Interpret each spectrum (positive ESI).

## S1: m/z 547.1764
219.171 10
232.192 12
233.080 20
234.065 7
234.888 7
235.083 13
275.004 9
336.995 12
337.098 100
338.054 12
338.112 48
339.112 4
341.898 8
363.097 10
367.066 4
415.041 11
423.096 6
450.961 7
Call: Ranked ion formulas (unconfirmed): C22H31N2O14+ 0.14. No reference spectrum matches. Retention 0.9 min.

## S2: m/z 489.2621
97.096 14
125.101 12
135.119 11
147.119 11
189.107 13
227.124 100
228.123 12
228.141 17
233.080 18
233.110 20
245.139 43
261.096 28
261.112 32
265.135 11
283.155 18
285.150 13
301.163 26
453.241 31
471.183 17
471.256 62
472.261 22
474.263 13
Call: Losses from the precursor: H2O to 471.256, 2 H2O to 453.241. By mass alone: 135.119 C10H15+. Formula: undetermined. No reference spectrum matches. Retention 4.4 min.

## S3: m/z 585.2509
151.041 10
161.059 7 C10H9O2+
163.074 21
167.071 100 C9H11O3+
168.076 10
169.042 6
177.040 6 C6H9O6+
177.089 8
187.079 6
193.085 12 C11H13O3+
207.100 7 C12H15O3+
233.117 7 C14H17O3+
237.113 7 C13H17O4+
251.128 11 C14H19O4+
323.132 10 C13H23O9+
355.145 24
387.184 20
405.113 9
405.189 85 C22H29O7+
406.190 18
423.197 22 C22H31O8+
531.237 7
Call: Ion C28H41O13+, likely [M+H]+ of C28H40O13; structure open. Confidence 0.80. Retention 2.8 min.
Candidates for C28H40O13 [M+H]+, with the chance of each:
- COc1cc(CC(CO)C(COC2OC(CO)C(O)C(O)C2O)Cc2cc(OC)c(O)c(OC)c2)cc(OC)c1O: 0.32
- COc1cc(CC(CO)C(CO)Cc2cc(OC)c(OC3OC(CO)C(O)C(O)C3O)c(OC)c2)cc(OC)c1O: 0.11
- COCC(Cc1cc(OC)c(O)c(OC)c1)C(COC1OC(CO)C(O)C(O)C1O)Cc1cc(O)c(O)c(OC)c1: 0.03
- none of these: 0.54

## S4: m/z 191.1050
117.072 4
119.082 3
133.101 7 C10H13+
145.102 19 C11H13+
146.060 4
161.037 3
163.035 3
163.075 34 C10H11O2+
164.964 1
165.129 3
175.034 5
188.115 4
189.091 4
191.106 100 C12H15O2+ (precursor)
Call: Best ion formula, uncertain: C12H15O2+. Confidence 0.81. Retention 3.6 min.

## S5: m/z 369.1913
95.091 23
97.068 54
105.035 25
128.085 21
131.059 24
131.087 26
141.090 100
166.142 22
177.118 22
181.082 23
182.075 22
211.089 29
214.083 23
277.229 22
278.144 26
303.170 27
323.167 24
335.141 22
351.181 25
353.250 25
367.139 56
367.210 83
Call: Losses from the precursor: H2O to 351.181. Formula: undetermined. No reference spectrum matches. Retention 3.9 min.

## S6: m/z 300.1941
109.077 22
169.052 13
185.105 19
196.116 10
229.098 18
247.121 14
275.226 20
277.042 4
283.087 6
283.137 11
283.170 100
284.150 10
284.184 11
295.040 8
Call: Losses from the precursor: NH3 to 283.170. By mass alone: 109.077 C6H9N2+. Ranked ion formulas (unconfirmed): C12H31NO5P+ 0.12. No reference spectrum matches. Retention 2.1 min.

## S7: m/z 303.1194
111.050 14
137.060 100 C8H9O2+
137.181 9
241.067 11
269.167 17
273.101 9
274.121 34
284.135 9
286.205 18
Call: Ion C17H19O5+, likely [M+H]+ of C17H18O5; structure open. This scan alone may not settle the call. Confidence 0.78. Retention 2.2 min.

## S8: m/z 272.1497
97.066 6 C6H9O+
105.036 16
123.084 4
128.072 6
148.978 8
149.032 7
149.059 100 C9H9O2+
150.055 7
167.108 7 C10H15O2+
174.069 4
177.152 6
179.061 5
189.124 7
196.089 9
202.167 5
211.038 7
236.125 9
237.132 9
255.109 21
255.161 12
256.097 4
272.147 7 C13H22NO5+ (precursor)
Call: Tentatively 2-[2-(2-hydroxyethoxy)ethoxy]ethyl benzoate, O=C(OCCOCCOCCO)c1ccccc1 (C13H18O5, [M+NH4]+). Class: Benzene and substituted derivatives. This scan alone may not settle the call. Confidence 0.69. Retention 3.5 min.
Candidates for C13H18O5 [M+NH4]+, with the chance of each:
- 2-[2-(2-hydroxyethoxy)ethoxy]ethyl benzoate, O=C(OCCOCCOCCO)c1ccccc1: 0.69
- none of these: 0.31

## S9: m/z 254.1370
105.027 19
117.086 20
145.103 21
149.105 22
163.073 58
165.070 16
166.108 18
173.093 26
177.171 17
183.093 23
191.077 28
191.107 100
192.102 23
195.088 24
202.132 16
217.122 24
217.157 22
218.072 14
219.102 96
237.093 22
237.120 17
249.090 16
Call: Losses from the precursor: H2O + NH3 to 219.102, C3H9NO2 to 163.073. Formula: undetermined. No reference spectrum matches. Retention 3.6 min.

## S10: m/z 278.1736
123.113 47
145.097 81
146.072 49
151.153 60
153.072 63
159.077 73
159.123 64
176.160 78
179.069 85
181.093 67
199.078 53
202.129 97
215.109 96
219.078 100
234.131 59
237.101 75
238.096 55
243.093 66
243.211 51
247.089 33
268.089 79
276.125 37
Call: Best ion formula, uncertain: C16H24NO3+. This scan alone may not settle the call. Retention 3.4 min.

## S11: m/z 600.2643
127.050 3
187.061 5 C8H11O5+
195.102 4
204.077 4
233.118 4
238.125 3
243.099 3
249.111 100 C14H17O4+
250.108 16 C13H16NO4+
251.122 9
261.101 4
267.121 60 C14H19O5+
268.127 9
270.109 3
283.150 4
402.173 3
495.150 4
Call: Tentatively Lyoniresinol 9'-glucoside, COc1cc(C2c3c(cc(OC)c(O)c3OC)CC(CO)C2COC2OC(CO)C(O)C(O)C2O)cc(OC)c1O or a related isomer (C28H38O13, [M+NH4]+). Confidence 0.60. Retention 2.7 min.
Candidates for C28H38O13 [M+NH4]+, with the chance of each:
- Lyoniresinol 9'-glucoside, COc1cc(C2c3c(cc(OC)c(O)c3OC)CC(CO)C2COC2OC(CO)C(O)C(O)C2O)cc(OC)c1O: 0.60
- Lyoniresinol 9-glucoside, COc1cc(C2c3c(cc(OC)c(O)c3OC)CC(COC3OC(CO)C(O)C(O)C3O)C2CO)cc(OC)c1O: 0.12
- COc1cc(C2c3cc(OC)c(OC4OC(CO)C(O)C(O)C4O)c(OC)c3CC(CO)C2CO)cc(OC)c1O: 0.03
- none of these: 0.25

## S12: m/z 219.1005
95.084 5
105.036 8
124.036 4
143.079 4
145.099 8
154.064 4
155.089 8
163.075 44 C10H11O2+
165.132 4
173.092 45 C10H14NaO+
174.034 4
174.114 1
178.956 4
181.124 3
183.137 4
191.101 12
192.124 6
197.003 4
203.081 6
215.017 3
219.100 100 C11H16NaO3+ (precursor)
Call: Best ion formula, uncertain: C11H16NaO3+. Another ion of the same compound would help confirm this. Confidence 0.61. Retention 3.6 min.

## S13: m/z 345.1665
89.058 6
105.033 16 C7H5O+
133.060 14
137.060 33 C8H9O2+
145.073 5
149.020 5
162.071 5
163.074 100 C10H11O2+
164.074 14
164.126 5
181.049 7 C9H9O4+
215.117 5
237.076 6 C12H13O5+
295.124 16
299.133 5
311.191 7
313.067 4
325.064 5
325.099 6
327.122 7
327.155 18
343.080 6
Call: Composition C20H25O5+; not identified further. This scan alone may not settle the call. Confidence 0.97. Retention 2.9 min.
Candidates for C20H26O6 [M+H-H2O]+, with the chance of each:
- Secoisolariciresinol, COc1cc(CC(CO)C(CO)Cc2ccc(O)c(OC)c2)ccc1O: 0.23
- none of these: 0.77

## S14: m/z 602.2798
163.075 25 C10H11O2+
167.073 81
179.052 16
193.086 41 C11H13O3+
199.060 17 C9H11O5+
220.036 16
249.113 23 C14H17O4+
261.107 19
267.108 19 C10H19O8+
267.129 27
291.105 21
295.179 17
355.147 26
365.102 17
365.136 19
388.192 16
405.163 36 C14H29O13+
405.198 58 C15H33O12+
406.162 17
406.197 24
423.187 100 C18H31O11+
424.205 22
Call: Best ion formula, uncertain: C28H44NO13+. Confidence 0.58. Retention 2.8 min.

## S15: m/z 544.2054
180.984 3
181.048 100 C9H9O4+
182.051 11
185.051 4
185.081 32 C9H13O4+
199.061 19 C9H11O5+
200.063 3
233.072 6
275.087 4
325.092 12 C15H17O8+
337.105 31
343.095 27
344.092 6
527.173 5 C24H31O13+
Call: Tentatively COc1cc(C(=O)OCC2OC(Oc3cc(OC)c(OC)c(OC)c3)C(O)C(O)C2O)cc(OC)c1O or a related isomer (C24H30O13, [M+NH4]+). Class: Tannins. Confidence 0.52. Retention 3.3 min.
Candidates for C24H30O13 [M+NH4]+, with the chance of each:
- COc1cc(C(=O)OCC2OC(Oc3cc(OC)c(OC)c(OC)c3)C(O)C(O)C2O)cc(OC)c1O: 0.20
- COc1cc(C(=O)OCC2OC(Oc3c(OC)cc(CO)cc3OC)C(O)C(O)C2O)cc(OC)c1O (in silico): 0.06
- none of these: 0.74

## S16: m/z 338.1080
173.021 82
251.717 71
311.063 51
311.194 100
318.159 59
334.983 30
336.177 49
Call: Best ion formula, uncertain: C18H18NaO5+. What was isolated is the M+1 isotope of that ion. Retention 1.0 min.

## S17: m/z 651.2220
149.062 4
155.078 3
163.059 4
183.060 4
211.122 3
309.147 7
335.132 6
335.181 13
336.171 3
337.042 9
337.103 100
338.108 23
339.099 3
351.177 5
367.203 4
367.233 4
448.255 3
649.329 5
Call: Best ion formula, uncertain: C36H36NaO10+. This scan alone may not settle the call. Confidence 0.84. Retention 3.4 min.

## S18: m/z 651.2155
239.173 4
308.044 4
337.015 5
337.102 100
337.167 5 C18H25O6+
338.110 20
339.105 11
365.132 3
547.328 3
591.203 3
636.399 3
649.347 3
649.408 3
Call: Best ion formula, uncertain: C36H36NaO10+. This scan alone may not settle the call. Confidence 0.88. Retention 4.3 min.

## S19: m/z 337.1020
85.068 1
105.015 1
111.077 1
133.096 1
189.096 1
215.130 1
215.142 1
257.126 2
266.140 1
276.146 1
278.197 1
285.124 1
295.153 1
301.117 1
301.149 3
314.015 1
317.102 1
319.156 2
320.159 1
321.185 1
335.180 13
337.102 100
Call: Best ion formula, uncertain: C18H18NaO5+. Another ion of the same compound would help confirm this. Retention 3.4 min.

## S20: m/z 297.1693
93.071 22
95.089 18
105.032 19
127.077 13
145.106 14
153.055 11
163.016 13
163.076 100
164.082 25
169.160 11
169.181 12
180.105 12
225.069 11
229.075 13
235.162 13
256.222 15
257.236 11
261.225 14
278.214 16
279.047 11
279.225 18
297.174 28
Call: By mass alone: 93.071 C7H9+. Ranked ion formulas (unconfirmed): C16H25O5+ 0.15. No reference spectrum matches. Retention 4.6 min.

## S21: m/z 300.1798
106.045 18
123.115 21 C9H15+
135.115 18 C10H15+
161.085 19
170.098 18 C12H12N+
179.142 25 C12H19O+
181.085 23 C10H13O3+
183.088 18
205.120 39 C13H17O2+
208.171 18 C13H22NO+
211.085 17
223.123 29
241.152 25
242.139 18 C12H20NO4+
247.134 25 C15H19O3+
254.139 19 C13H20NO4+
257.251 25
265.095 19
265.144 33 C15H21O4+
270.103 19
283.157 100 C15H23O5+
285.182 20
Call: Best ion formula, uncertain: C15H26NO5+. Confidence 0.79. Retention 3.4 min.

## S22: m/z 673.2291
161.062 6
163.069 20
181.048 100 C9H9O4+
182.008 11
182.051 8
185.088 8
199.052 17
251.053 6 C12H11O6+
263.121 6
272.154 6
293.071 7 C7H17O12+
294.037 6
295.111 7 C22H15O+
325.071 11 C18H13O6+
325.095 10 C15H17O8+
328.082 6
332.128 10
343.087 34 C11H19O12+
343.155 12 C20H23O5+
344.101 8
357.179 7 C14H29O10+
369.152 6
Call: Ion C30H41O17+, likely [M+H]+ of C30H40O17; structure open. Class: Tannins. This scan alone may not settle the call. Confidence 0.90. Retention 3.1 min.

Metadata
Organism or sample type: Homo sapiens
Mass spectrometer: maXis
Preparation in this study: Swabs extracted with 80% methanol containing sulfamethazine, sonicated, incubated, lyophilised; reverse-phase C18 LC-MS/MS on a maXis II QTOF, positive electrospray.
Material: skin swab
Treatment: decomposition of donor body outdoors
Method: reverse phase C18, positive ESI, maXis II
Extract: 80% methanol
Clinical group: deceased
Project: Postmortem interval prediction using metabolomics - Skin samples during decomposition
